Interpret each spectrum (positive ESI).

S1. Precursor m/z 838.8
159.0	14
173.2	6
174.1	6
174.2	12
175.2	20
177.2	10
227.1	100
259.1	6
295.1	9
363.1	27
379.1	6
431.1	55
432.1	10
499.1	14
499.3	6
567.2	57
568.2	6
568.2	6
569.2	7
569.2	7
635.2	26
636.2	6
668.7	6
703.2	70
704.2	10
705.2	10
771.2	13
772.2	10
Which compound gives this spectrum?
Reads as salt cluster ion (C12H8O20F6Na11+). A better scan would help confirm this. Confidence 0.71. tR 580 s.

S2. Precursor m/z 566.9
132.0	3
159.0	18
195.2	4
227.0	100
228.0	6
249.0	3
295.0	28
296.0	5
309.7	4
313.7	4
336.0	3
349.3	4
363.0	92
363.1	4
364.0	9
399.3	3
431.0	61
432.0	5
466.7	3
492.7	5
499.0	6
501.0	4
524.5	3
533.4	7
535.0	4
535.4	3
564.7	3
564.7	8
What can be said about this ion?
Likely inorganic or metal-containing ion. A better scan would help confirm this. Confidence 0.64. tR 641 s.

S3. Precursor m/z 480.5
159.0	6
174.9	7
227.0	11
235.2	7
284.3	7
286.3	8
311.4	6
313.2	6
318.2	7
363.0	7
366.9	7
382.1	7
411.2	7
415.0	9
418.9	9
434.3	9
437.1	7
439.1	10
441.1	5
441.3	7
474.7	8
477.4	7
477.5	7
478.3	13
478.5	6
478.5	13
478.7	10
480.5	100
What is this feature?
Tentative composition C33H70N+. A better scan would help confirm this. tR 630 s.

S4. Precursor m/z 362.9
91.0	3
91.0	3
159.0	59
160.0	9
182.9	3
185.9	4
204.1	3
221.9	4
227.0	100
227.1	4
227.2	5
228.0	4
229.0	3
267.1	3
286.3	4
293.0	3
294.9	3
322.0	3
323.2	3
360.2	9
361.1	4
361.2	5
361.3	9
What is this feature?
Likely inorganic or metal-containing ion. Confidence 0.80. tR 619 s.

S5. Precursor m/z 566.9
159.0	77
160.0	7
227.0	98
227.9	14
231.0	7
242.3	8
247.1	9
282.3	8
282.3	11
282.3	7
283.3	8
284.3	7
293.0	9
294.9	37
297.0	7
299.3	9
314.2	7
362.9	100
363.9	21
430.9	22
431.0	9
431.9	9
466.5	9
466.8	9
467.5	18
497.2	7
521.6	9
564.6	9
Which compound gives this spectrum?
Likely inorganic or metal-containing ion. A better scan would help confirm this. Confidence 0.66. tR 601 s.

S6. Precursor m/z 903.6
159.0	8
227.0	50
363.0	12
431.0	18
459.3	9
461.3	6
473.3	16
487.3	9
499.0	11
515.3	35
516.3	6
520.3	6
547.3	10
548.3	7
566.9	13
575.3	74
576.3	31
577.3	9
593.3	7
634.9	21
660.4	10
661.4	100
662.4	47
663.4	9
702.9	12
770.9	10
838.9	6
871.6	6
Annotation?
Tentatively C=Cc1c(C)c2cc3nc(c4c5nc(cc6[nH]c(cc1[nH]2)c(C)c6CC)C(C)=C5C(=O)OC4(O)C(=O)OC)C(CCC(=O)OCC=C(C)CCCC(C)CCCC(C)CCCC(C)C)C3C or a related isomer (C55H74N4O7, [M+H]+). A better scan would help confirm this. Confidence 0.56. tR 620 s.
Ranked candidates for C55H74N4O7 [M+H]+: C=Cc1c(C)c2cc3nc(c4c5nc(cc6[nH]c(cc1[nH]2)c(C)c6CC)C(C)=C5C(=O)OC4(O)C(=O)OC)C(CCC(=O)OCC=C(C)CCCC(C)CCCC(C)CCCC(C)C)C3C (0.56) | none of these (0.44)

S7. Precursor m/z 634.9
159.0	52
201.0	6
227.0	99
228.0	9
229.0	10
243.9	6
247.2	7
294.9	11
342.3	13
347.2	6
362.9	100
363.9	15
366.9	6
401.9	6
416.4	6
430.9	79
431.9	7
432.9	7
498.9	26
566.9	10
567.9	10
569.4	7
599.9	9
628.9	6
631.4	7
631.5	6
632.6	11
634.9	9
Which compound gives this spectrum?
Likely inorganic or metal-containing ion. Confidence 0.80. tR 608 s.

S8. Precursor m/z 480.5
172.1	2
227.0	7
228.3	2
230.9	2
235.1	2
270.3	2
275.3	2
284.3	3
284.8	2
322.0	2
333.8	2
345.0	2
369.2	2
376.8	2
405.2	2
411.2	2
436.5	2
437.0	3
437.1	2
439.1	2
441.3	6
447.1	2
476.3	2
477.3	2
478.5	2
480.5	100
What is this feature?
Tentative composition C33H70N+. A better scan would help confirm this. tR 662 s.

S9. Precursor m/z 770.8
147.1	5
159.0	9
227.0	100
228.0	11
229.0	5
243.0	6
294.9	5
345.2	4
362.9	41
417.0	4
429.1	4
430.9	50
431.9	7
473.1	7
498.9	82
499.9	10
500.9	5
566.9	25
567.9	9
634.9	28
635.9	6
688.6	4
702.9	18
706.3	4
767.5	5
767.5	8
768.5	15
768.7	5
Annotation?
Reads as salt cluster ion (C11H7O18F6Na10+). Confidence 0.90. tR 664 s.

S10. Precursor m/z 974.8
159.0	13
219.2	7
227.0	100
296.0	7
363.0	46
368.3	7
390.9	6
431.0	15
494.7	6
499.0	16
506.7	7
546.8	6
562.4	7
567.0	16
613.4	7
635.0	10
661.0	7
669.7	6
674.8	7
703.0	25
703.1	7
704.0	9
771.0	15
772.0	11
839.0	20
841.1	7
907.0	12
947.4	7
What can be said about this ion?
Tentative composition C63H108NO6+. A better scan would help confirm this. tR 638 s.

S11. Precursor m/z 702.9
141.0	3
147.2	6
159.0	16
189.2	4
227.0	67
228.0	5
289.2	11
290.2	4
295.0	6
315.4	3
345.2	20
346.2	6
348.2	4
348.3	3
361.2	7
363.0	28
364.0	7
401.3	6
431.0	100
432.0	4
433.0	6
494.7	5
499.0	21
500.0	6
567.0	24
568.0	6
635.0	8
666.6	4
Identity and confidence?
Reads as salt cluster ion (C10H6O16F6Na9+). A better scan would help confirm this. Confidence 0.89. tR 653 s.

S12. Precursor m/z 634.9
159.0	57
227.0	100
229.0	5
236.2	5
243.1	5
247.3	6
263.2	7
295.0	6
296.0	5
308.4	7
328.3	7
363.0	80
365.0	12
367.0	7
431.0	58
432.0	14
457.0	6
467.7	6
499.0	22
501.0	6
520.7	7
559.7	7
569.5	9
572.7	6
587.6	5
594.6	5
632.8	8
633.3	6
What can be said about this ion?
Likely inorganic or metal-containing ion. A better scan would help confirm this. Confidence 0.64. tR 638 s.

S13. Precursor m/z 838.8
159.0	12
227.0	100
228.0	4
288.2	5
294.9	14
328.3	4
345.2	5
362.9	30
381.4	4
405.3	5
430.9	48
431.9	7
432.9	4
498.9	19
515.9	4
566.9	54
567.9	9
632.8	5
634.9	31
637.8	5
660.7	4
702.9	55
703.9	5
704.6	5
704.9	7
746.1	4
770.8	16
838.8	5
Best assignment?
Reads as salt cluster ion (C12H8O20F6Na11+). Confidence 0.92. tR 610 s.

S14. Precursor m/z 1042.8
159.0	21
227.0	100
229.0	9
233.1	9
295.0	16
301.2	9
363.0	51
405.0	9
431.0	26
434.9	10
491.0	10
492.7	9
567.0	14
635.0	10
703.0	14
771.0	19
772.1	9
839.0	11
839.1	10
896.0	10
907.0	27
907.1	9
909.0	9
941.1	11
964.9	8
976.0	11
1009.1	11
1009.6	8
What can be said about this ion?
Tentative composition C64H109NNaO8+. This ion alone may not settle the call. tR 638 s.

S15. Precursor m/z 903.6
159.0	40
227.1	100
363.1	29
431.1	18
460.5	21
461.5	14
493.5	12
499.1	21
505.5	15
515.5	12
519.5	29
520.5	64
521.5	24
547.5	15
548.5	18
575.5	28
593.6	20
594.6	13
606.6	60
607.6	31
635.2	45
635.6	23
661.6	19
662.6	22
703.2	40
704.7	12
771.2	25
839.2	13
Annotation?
Tentative composition C55H75N4O7+. A better scan would help confirm this. tR 651 s.

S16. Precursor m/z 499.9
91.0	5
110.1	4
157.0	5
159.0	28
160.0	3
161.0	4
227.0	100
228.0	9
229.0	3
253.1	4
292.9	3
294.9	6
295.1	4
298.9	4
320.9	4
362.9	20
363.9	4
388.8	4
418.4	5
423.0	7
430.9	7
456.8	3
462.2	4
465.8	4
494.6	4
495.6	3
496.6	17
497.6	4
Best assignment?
Likely inorganic or metal-containing ion. Confidence 0.80. tR 668 s.

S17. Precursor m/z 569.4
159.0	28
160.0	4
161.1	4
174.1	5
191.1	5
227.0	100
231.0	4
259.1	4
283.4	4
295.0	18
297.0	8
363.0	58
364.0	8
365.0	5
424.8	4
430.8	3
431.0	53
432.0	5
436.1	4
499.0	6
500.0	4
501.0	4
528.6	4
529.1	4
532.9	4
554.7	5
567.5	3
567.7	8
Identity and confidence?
Tentative composition C33H54NaO6+. This ion alone may not settle the call. tR 622 s.

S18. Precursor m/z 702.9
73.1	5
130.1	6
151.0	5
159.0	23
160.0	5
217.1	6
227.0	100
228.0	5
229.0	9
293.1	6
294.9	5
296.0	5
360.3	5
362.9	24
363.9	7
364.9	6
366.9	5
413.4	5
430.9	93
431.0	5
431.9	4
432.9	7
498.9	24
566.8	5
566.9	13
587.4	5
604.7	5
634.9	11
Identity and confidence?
Reads as salt cluster ion (C10H6O16F6Na9+). Confidence 0.91. tR 602 s.

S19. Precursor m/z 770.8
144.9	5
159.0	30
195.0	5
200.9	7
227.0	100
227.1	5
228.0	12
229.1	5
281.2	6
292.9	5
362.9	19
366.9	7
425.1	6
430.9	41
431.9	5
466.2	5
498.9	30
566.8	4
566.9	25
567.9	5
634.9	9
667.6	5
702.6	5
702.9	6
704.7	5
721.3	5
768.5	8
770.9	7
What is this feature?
Reads as salt cluster ion (C11H7O18F6Na10+). A better scan would help confirm this. Confidence 0.88. tR 601 s.

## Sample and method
Source: Cyanobacteria
Instrument: maXis
Preparation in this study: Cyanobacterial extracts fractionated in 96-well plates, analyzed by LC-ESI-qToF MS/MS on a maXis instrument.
This injection: method: LC-ESI-qToF MS/MS, maXis
Project: Cyanobacteria
